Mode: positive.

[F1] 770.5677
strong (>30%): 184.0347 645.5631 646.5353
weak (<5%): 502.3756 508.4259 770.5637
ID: Tentative composition C43H81NO8P+. It comes off at 18.2 min.

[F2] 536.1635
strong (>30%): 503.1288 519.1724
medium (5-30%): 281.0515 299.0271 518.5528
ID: Reads as siloxane background ion. This scan alone may not settle the call. It comes off at 18.8 min.

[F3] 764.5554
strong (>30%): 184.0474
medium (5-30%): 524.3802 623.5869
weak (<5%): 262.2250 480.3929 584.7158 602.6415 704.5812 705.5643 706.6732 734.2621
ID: Tentative composition C44H79NO7P+. This scan alone may not settle the call. Some main peaks are unassigned, so the spectrum may be mixed. It comes off at 18.4 min.

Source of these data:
Organism or sample type: Homo sapiens
MS platform: LTQ Velos ETD
Study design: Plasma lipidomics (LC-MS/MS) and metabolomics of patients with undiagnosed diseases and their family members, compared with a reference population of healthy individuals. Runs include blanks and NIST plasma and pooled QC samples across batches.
Method: LC-MS/MS lipidomics, positive mode
Material: blood plasma
Project: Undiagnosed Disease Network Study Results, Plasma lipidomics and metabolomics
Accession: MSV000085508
